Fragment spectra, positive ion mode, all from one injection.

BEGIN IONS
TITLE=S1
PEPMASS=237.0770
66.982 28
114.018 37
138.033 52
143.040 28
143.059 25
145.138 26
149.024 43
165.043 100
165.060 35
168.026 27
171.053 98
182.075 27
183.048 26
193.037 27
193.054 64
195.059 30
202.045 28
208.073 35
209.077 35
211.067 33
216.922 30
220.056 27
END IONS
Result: Ion formula probably C13H9N4O+. Much of the strong signal is not assigned to this ion. Observed at 3.9 min.

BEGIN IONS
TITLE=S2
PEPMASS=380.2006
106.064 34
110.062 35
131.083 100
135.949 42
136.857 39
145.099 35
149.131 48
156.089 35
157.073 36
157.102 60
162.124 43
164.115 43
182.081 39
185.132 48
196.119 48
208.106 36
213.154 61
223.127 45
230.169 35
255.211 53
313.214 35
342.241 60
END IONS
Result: Ion formula probably C22H31KNO2+. Another ion of the same compound would help confirm this. Much of the strong signal is not assigned to this ion. Observed at 5.1 min.

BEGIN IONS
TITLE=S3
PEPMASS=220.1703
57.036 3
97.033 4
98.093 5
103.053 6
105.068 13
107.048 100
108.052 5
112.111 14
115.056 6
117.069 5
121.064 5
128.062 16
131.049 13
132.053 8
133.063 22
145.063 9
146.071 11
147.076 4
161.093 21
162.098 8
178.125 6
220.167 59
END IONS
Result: Tentatively Preclamol, CCCN1CCCC(c2cccc(O)c2)C1 or a related isomer (C14H21NO, [M+H]+). Confidence 0.57. Observed at 3.0 min.
Peaks: 103.053 C8H7+ (C6H15NO lost); 105.068 C8H9+ (C6H13NO lost); 107.048 C7H7O+ (C7H15N lost); 112.111 C7H14N+ (C7H8O lost); 115.056 C9H7+ (C5H15NO lost); 117.069 C9H9+ (C5H13NO lost); 121.064 C8H9O+ (C6H13N lost); 133.063 C9H9O+ (C5H13N lost); 220.167 C14H22NO+ precursor

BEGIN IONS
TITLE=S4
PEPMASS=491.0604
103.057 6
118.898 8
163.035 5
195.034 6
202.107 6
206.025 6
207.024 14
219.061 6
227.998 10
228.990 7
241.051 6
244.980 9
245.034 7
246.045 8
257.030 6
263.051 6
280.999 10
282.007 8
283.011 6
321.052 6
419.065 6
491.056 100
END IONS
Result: Ion formula C23H16NaO11+; adduct and structure open. Another ion of the same compound would help confirm this. Observed at 3.2 min.

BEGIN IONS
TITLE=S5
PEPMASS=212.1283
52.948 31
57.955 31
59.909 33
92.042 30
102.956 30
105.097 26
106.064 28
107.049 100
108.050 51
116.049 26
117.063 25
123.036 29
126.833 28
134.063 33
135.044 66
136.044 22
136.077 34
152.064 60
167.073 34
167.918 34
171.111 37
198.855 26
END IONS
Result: Ion formula probably C11H18NO3+. Much of the strong signal is not assigned to this ion. Observed at 0.8 min.

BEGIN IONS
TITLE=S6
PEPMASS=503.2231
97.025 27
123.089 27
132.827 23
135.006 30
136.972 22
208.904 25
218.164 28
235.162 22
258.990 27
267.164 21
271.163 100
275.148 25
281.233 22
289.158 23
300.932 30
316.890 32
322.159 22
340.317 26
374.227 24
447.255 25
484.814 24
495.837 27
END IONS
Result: Ion formula probably C28H36ClO6+. Another ion of the same compound would help confirm this. Much of the strong signal is not assigned to this ion. Observed at 5.9 min.

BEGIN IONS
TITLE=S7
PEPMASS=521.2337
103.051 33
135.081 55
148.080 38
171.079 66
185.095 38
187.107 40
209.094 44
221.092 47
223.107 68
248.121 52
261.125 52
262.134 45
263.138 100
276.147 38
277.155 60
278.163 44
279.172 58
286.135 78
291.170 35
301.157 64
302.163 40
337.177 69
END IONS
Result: [M+H]+ of C28H37ClO7; probably Beclomethasone dipropionate, CCC(=O)OCC(=O)C1(OC(=O)CC)C(C)CC2C3CCC4=CC(=O)C=CC4(C)C3(Cl)C(O)CC21C or a near isomer. Class: Steroids and steroid derivatives. Confidence 0.89. Observed at 5.8 min.
Peaks: 135.081 C9H11O+; 171.079 C12H11O+; 185.095 C13H13O+; 221.092 C10H18ClO3+; 223.107 C10H20ClO3+; 263.138 C13H24ClO3+; 301.157 C16H26ClO3+
Structure candidates for C28H37ClO7 [M+H]+, most likely first: Alclometasone dipropionate, CCC(=O)OCC(=O)C1(OC(=O)CC)C(C)CC2C3C(Cl)CC4=CC(=O)C=CC4(C)C3C(O)CC21C 0.30; Beclomethasone dipropionate, CCC(=O)OCC(=O)C1(OC(=O)CC)C(C)CC2C3CC=C4CC(=O)C=CC4(C)C3(Cl)C(O)CC21C 0.15; Icometasone enbutate, CCCC(=O)OC1(C(=O)COC(C)=O)C(C)CC2C3CCC4=CC(=O)C=CC4(C)C3(Cl)C(O)CC21C 0.04; something else 0.51

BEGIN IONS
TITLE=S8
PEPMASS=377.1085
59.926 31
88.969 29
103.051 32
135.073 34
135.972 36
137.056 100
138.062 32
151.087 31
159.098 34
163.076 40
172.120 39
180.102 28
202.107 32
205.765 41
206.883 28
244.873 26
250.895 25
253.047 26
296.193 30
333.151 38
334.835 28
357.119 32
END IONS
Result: Ion formula probably C19H22ClN2O2S+. Much of the strong signal is not assigned to this ion. Observed at 5.0 min.

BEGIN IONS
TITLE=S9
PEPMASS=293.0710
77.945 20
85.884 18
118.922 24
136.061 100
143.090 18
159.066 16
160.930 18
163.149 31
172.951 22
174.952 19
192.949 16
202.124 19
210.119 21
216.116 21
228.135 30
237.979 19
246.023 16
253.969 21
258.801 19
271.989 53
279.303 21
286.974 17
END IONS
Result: Ion formula probably C17H15ClNaO+. Another ion of the same compound would help confirm this. Much of the strong signal is not assigned to this ion. Observed at 3.5 min.

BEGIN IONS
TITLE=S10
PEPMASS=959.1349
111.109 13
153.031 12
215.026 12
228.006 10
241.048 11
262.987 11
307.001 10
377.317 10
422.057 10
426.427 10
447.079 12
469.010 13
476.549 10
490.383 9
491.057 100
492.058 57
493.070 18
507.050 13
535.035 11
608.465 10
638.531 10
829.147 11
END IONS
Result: [2M+Na]+ of C23H16O11; probably cromolyn, O=C(O)c1cc(=O)c2c(OCC(O)COc3cccc4oc(C(=O)O)cc(=O)c34)cccc2o1 or a near isomer. Class: Benzopyrans. Another ion of the same compound would help confirm this. Confidence 0.88. Observed at 3.2 min.
Peaks: 153.031 C9H6NaO+; 262.987 C4H7O13+; 829.147 C44H29O17+ (C2H3NaO5 lost)

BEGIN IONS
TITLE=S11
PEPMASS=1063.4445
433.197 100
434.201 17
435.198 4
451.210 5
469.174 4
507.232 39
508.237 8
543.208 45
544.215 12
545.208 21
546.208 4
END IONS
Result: [2M+Na]+ of C28H37ClO7; probably Beclomethasone dipropionate, CCC(=O)OCC(=O)C1(OC(=O)CC)C(C)CC2C3CCC4=CC(=O)C=CC4(C)C3(Cl)C(O)CC21C or a near isomer. Class: Steroids and steroid derivatives. Another ion of the same compound would help confirm this. Confidence 0.79. Observed at 5.8 min.

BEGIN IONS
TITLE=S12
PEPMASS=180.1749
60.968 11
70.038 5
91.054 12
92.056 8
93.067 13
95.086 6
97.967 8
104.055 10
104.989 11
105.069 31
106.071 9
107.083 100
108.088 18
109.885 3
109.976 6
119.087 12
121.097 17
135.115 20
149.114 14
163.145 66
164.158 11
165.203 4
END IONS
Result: Ion formula C12H22N+; adduct and structure open. Observed at 3.5 min.

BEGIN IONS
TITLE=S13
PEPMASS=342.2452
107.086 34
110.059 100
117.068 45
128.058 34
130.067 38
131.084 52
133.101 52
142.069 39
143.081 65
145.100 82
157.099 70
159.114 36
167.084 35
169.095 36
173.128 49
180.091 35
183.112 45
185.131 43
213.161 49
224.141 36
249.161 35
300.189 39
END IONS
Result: Ion formula probably C22H32NO2+. Observed at 5.1 min.

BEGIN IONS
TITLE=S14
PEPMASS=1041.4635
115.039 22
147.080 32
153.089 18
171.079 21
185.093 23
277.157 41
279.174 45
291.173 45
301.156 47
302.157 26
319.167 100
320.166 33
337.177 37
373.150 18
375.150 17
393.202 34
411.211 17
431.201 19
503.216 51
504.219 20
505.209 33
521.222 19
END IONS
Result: Tentatively Beclomethasone dipropionate, CCC(=O)OCC(=O)C1(OC(=O)CC)C(C)CC2C3CCC4=CC(=O)C=CC4(C)C3(Cl)C(O)CC21C or a related isomer (C28H37ClO7, [2M+H]+). Another ion of the same compound would help confirm this. Confidence 0.53. Observed at 5.8 min.
Peaks: 115.039 C5H7O3+; 147.080 C10H11O+; 153.089 C9H13O2+; 171.079 C12H11O+

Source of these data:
Mass spectrometer: maXis
Study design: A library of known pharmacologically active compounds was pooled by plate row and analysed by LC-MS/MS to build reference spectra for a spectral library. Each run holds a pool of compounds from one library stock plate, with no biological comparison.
Sample: extract: methanol; dose: 10 µM; run type: standard
Study: NIH Pharmacologically Active Library
